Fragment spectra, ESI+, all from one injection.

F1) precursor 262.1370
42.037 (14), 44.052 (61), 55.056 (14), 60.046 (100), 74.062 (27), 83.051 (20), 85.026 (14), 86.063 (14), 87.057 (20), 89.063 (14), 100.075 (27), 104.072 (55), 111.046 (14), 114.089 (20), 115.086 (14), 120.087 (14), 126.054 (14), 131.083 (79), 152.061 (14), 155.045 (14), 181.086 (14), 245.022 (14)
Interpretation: By mass alone: 115.086 C5H11N2O+, 104.072 C4H10NO2+, 87.057 C3H7N2O+, 60.046 C2H6NO+, 55.056 C4H7+. Observed at 1.9 min.

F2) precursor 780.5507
86.099 (2), 184.075 (82, C5H15NO4P+), 780.540 (100)
Interpretation: Probably PC 36:5, C44H78NO8P, as [M+H]+. Confidence 0.84. Observed at 2.0 min.

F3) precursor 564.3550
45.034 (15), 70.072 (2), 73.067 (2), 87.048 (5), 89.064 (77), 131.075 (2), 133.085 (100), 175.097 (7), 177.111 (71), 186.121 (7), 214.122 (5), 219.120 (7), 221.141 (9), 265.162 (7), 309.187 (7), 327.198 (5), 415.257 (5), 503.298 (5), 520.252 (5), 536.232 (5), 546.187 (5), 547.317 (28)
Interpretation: [M+NH4]+ of C24H50O13, probably dodecaethylene glycol, OCCOCCOCCOCCOCCOCCOCCOCCOCCOCCOCCOCCO. Observed at 1.9 min.

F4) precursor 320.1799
44.054 (4), 56.055 (4), 60.046 (31, C2H6NO+), 72.082 (7, C4H10N+), 74.063 (4), 84.046 (4, C4H6NO+), 86.099 (92, C5H12N+), 87.058 (17), 101.073 (4, C4H9N2O+), 115.050 (4, C4H7N2O2+), 116.077 (4), 120.067 (22, C4H10NO3+), 127.034 (7), 128.107 (15, C7H14NO+), 129.038 (4), 134.086 (4), 159.112 (12), 171.076 (7), 173.129 (100, C8H17N2O2+), 189.087 (4, C7H13N2O4+), 201.126 (4, C9H17N2O3+), 203.107 (4)
Interpretation: Likely formula C13H25N3O6 ([M+H]+, ion C13H26N3O6+). Likely class: Polypeptides. Confidence 0.95. Observed at 1.8 min.
Structure candidates for C13H25N3O6 [M+H]+, most likely first: Ser-Ile-Thr, CCC(C)C(NC(=O)C(N)CO)C(=O)NC(C(=O)O)C(C)O: 0.30; Ser-Leu-Thr, CC(C)CC(NC(=O)C(N)CO)C(=O)NC(C(=O)O)C(C)O: 0.07; not listed: 0.63

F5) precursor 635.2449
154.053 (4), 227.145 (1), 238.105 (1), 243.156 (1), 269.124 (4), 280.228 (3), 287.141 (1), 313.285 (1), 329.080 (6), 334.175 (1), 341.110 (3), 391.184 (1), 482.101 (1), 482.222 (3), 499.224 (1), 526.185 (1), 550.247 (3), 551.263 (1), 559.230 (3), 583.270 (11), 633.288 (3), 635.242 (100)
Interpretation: Tentative formulas, best first: C37H36FN4O3S+ (score 0.17, explains 83%). Observed at 1.9 min.

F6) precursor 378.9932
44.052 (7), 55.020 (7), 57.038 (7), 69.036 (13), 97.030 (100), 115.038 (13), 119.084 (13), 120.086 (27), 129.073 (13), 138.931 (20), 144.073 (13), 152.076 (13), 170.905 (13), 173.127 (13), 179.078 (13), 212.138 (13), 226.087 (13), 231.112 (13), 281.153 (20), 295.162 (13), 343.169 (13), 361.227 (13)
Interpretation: By mass alone: 55.020 C3H3O+. Observed at 1.8 min.

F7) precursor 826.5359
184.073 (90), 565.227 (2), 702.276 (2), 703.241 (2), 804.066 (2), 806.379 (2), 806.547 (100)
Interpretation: Ion formula C46H78NNaO8P+; adduct and structure open. Another ion of the same compound would help confirm this. Observed at 1.9 min.

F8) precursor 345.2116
44.050 (17, C2H6N+), 83.065 (22), 84.048 (27), 86.099 (65, C5H12N+), 101.072 (13, C4H9N2O+), 104.073 (48), 113.078 (9), 128.044 (9), 129.063 (27), 136.077 (38, C8H10NO+), 141.066 (9, C6H9N2O2+), 144.067 (24, C6H10NO3+), 149.096 (9, C10H13O+), 150.085 (9), 152.109 (9, C9H14NO+), 161.093 (13, C6H13N2O3+), 169.138 (9), 196.145 (100, C10H18N3O+), 197.130 (46, C10H17N2O2+), 214.154 (35), 217.153 (13), 224.139 (17)
Interpretation: Likely formula C15H28N4O5 ([M+H]+, ion C15H29N4O5+). Likely class: Polypeptides. This scan alone may not settle the call. Confidence 0.77. Observed at 1.9 min.

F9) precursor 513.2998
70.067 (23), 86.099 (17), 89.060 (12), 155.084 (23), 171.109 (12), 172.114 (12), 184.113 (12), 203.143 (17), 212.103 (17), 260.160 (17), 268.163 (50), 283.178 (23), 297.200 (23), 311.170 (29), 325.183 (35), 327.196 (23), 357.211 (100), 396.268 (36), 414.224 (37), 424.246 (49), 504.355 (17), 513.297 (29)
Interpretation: By mass alone: 172.114 C12H14N+, 89.060 C4H9O2+, 86.099 C5H12N+, 70.067 C4H8N+. Observed at 1.9 min.

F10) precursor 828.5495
86.097 (5, C5H12N+), 184.073 (100, C5H15NO4P+), 530.378 (7), 548.254 (5), 548.393 (11, C32H55NO4P+), 704.251 (5)
Interpretation: Likely formula C48H78NO8P ([M+H]+, ion C48H79NO8P+). Confidence 0.85. Observed at 1.9 min.

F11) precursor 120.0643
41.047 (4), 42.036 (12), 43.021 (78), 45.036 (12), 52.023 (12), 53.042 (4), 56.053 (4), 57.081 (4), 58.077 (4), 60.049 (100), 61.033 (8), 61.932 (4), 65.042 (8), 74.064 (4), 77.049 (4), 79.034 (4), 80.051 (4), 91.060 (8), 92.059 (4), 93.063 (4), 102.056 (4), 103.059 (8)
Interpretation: Ion formula C4H10NO3+; adduct and structure open. Some main peaks are unassigned, so the spectrum may be mixed. Observed at 2.0 min.

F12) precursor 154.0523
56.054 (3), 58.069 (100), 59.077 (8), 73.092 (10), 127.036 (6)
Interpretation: Best ion formula, uncertain: C4H12NO3S+. The call may need more than this one scan. Some main peaks are unassigned, so the spectrum may be mixed. Observed at 1.9 min.

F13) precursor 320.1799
60.045 (34, C2H6NO+), 72.083 (8, C4H10N+), 74.064 (5), 86.097 (69, C5H12N+), 87.053 (11), 102.062 (3), 116.071 (5, C5H10NO2+), 120.069 (20), 127.039 (3), 128.109 (17, C7H14NO+), 134.081 (8, C5H12NO3+), 159.114 (8, C7H15N2O2+), 173.127 (100), 183.115 (3), 187.069 (3), 215.136 (3)
Interpretation: Ion formula C13H26N3O6+; adduct and structure open. Likely class: Polypeptides. Confidence 1.00. Observed at 1.8 min.

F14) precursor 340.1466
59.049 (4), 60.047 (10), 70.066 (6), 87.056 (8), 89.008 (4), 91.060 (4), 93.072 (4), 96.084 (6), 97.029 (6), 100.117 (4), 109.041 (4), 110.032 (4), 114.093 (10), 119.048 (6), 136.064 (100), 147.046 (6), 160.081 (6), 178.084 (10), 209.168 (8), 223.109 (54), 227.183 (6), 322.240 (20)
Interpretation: By mass alone: 87.056 C3H7N2O+, 70.066 C4H8N+. Observed at 1.9 min.

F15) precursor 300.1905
44.051 (11, C2H6N+), 70.065 (100, C4H8N+), 72.085 (11), 74.100 (11), 83.086 (7, C6H11+), 89.060 (14), 100.113 (11, C6H14N+), 110.035 (7, C4H4N3O+), 111.046 (7, C6H7O2+), 119.087 (7, C9H11+), 128.072 (7, C6H10NO2+), 132.103 (4), 133.089 (7), 136.062 (11, C4H10NO4+), 137.047 (14), 141.104 (14, C7H13N2O+), 142.027 (7), 154.056 (7), 156.137 (11), 169.096 (7), 209.160 (7), 229.159 (14)
Interpretation: Likely formula C14H25N3O4 ([M+H]+, ion C14H26N3O4+). Confidence 0.75. Observed at 1.9 min.
Structure candidates for C14H25N3O4 [M+H]+, most likely first: Ala-Pro-Ile, CCC(C)C(NC(=O)C1CCCN1C(=O)C(C)N)C(=O)O: 0.20; Ala-Pro-Leu, CC(C)CC(NC(=O)C1CCCN1C(=O)C(C)N)C(=O)O: 0.13; Pro-Ala-Ile, CCC(C)C(NC(=O)C(C)NC(=O)C1CCCN1)C(=O)O: 0.05; Ile-Pro-Ala, CCC(C)C(N)C(=O)N1CCCC1C(=O)NC(C)C(=O)O: 0.03; COC(=O)C(NC(=O)C1CCCN1C(=O)C(C)N)C(C)C (in silico): 0.03; not listed: 0.56

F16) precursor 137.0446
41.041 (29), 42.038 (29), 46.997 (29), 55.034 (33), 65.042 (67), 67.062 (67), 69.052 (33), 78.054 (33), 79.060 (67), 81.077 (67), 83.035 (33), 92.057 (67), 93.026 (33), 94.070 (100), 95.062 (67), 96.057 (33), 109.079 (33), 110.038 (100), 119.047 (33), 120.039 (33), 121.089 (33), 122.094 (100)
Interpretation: Ion formula C5H5N4O+; adduct and structure open. This scan alone may not settle the call. Some main peaks are unassigned, so the spectrum may be mixed. Observed at 1.9 min.

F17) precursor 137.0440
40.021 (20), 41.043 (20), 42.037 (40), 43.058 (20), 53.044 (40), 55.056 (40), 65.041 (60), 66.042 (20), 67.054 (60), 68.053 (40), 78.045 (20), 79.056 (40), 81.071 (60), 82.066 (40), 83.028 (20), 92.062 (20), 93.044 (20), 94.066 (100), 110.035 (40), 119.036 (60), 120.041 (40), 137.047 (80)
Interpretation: Ion formula C5H5N4O+; adduct and structure open. This scan alone may not settle the call. Some main peaks are unassigned, so the spectrum may be mixed. Observed at 1.9 min.

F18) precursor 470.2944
70.067 (23, C4H8N+), 72.084 (9), 87.047 (4), 104.073 (3), 141.104 (9, C7H13N2O+), 143.120 (7, C7H15N2O+), 169.096 (45), 171.114 (16, C8H15N2O2+), 197.128 (35), 199.106 (3), 203.136 (27), 226.071 (3), 240.168 (4, C7H22N5O4+), 268.163 (100, C8H22N5O5+), 274.185 (3), 313.270 (4), 339.239 (22), 367.238 (19, C18H31N4O4+), 371.220 (39, C18H31N2O6+ (C4H9N3 lost)), 435.328 (15), 453.343 (43), 470.296 (16, C22H40N5O6+ precursor)
Interpretation: Best ion formula, uncertain: C22H40N5O6+. Confidence 0.51. Observed at 1.8 min.

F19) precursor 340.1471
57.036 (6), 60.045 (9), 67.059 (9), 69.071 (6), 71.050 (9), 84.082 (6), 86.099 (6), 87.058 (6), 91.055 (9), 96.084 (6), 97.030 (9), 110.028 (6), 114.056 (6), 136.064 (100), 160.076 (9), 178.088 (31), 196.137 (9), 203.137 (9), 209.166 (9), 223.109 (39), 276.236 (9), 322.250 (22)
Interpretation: By mass alone: 91.055 C7H7+, 86.099 C5H12N+, 84.082 C5H10N+, 69.071 C5H9+, 60.045 C2H6NO+. The spectrum may be mixed. Observed at 1.8 min.

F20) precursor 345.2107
44.055 (10), 56.050 (10, C3H6N+), 57.040 (10), 83.065 (10), 84.044 (25, C4H6NO+), 86.095 (100), 101.072 (20, C4H9N2O+), 104.072 (25, C4H10NO2+), 107.088 (10, C8H11+), 113.075 (10), 120.079 (10), 129.073 (10), 130.086 (10), 136.072 (15, C3H10N3O3+), 141.069 (15), 144.067 (55, C6H10NO3+), 161.091 (20), 169.140 (15), 196.148 (45), 197.130 (49, C10H17N2O2+), 215.101 (15), 232.128 (25)
Interpretation: Best ion formula, uncertain: C15H29N4O5+. The call may need more than this one scan. Confidence 0.64. Observed at 1.8 min.

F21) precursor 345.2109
44.051 (24, C2H6N+), 83.064 (24), 84.045 (56, C4H6NO+), 86.099 (88, C5H12N+), 96.083 (12, C6H10N+), 98.987 (12), 101.074 (18), 104.074 (31), 113.076 (12), 128.040 (12), 129.067 (18, C5H9N2O2+), 131.120 (18, C6H15N2O+), 136.060 (24), 137.080 (12), 141.064 (12), 161.091 (24), 192.006 (31), 196.142 (82), 197.130 (100, C10H17N2O2+), 214.156 (18, C10H20N3O2+), 223.113 (18), 224.141 (24, C11H18N3O2+)
Interpretation: Best ion formula, uncertain: C15H29N4O5+. The call may need more than this one scan. Confidence 0.73. Observed at 1.9 min.

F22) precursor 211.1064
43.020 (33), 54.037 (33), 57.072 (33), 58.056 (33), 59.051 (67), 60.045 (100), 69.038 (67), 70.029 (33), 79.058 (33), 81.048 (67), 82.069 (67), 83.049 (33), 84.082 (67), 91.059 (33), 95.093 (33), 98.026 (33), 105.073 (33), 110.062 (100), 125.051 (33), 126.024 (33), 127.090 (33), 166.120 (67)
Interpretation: Best ion formula, uncertain: C10H15N2O3+. The call may need more than this one scan. Some main peaks are unassigned, so the spectrum may be mixed. Observed at 1.9 min.

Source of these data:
Source: Haliotis discus hannai
MS platform: ABI Sciex 5600 TripleTOF
Study design: Juvenile Pacific abalone were acclimated at 10 °C or 30 °C for 62 days, then exposed to acute 31 °C heat stress. Hepatopancreas metabolomes were compared before and after heat exposure to study metabolic adaptation to heat.
This injection: acclimation: 30 °C for 62 days; method: positive ion mode, HILIC; material: hepatopancreas; treatment: 31 °C acute heat for 3 hours; heat exposure: group H exposure to 31°C for 3hours
Title: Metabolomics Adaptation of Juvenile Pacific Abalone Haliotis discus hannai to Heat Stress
